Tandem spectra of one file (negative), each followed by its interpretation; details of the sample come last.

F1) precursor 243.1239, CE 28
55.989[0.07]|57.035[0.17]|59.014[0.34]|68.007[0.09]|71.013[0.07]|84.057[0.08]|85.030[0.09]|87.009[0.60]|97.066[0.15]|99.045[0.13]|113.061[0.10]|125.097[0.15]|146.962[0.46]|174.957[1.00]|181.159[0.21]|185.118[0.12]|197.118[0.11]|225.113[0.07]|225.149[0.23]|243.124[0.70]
Tentative composition C12H19O5-. The spectrum may be mixed. RT = 894 s

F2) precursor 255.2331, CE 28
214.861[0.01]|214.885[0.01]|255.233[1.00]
Ion formula C16H31O2-; adduct and structure open. A better scan would help confirm this. RT = 896 s

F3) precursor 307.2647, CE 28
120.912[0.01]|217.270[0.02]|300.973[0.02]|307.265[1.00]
Tentative composition C20H35O2-. RT = 896 s

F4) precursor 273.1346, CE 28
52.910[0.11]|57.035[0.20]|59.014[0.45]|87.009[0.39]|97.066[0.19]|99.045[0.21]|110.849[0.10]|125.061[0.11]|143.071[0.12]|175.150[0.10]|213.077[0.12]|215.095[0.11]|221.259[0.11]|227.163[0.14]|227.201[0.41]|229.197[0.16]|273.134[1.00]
Tentative composition C13H21O6-. The spectrum may be mixed. RT = 893 s.
Annotated peaks: 57.035 C3H5O-; 59.014 C2H3O2-; 87.009 C3H3O3-; 97.066 C6H9O-; 99.045 C5H7O2-; 125.061 C7H9O2-; 143.071 C7H11O3-; 213.077 C10H13O5- (loss of C3H8O); 273.134 precursor

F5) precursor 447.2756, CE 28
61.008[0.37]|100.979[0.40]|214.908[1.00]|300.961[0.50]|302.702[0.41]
Tentative composition C26H39O6-. Some main peaks are unassigned, so the spectrum may be mixed. RT = 895 s

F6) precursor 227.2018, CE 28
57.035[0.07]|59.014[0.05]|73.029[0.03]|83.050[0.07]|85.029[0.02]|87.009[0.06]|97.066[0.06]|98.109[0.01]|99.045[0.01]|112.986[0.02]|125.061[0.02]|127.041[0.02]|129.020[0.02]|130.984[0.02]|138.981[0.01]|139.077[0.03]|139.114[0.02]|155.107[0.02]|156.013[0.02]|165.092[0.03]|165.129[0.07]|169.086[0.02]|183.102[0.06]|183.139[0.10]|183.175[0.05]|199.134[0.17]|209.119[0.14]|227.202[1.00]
Ion formula C14H27O2-; adduct and structure open. The spectrum may be mixed. RT = 897 s

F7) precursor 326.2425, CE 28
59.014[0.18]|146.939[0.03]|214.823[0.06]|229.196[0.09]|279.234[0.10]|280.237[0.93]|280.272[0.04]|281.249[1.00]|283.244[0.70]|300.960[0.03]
Tentative composition C19H33O4-. The selected precursor is its M+1 isotope peak. RT = 899 s

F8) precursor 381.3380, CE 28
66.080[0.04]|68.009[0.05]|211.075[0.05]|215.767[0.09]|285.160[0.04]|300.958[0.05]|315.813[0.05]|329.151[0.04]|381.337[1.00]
Tentative composition C24H45O3-. RT = 896 s

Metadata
Organism: Mus musculus
Mass spectrometer: Thermo Q Exactive HF hybrid Orbitrap
Preparation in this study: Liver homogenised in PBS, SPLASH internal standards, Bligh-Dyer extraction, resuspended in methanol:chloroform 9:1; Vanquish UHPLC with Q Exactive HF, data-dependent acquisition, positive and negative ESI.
Medium: standard chow diet
Material: liver
Dataset: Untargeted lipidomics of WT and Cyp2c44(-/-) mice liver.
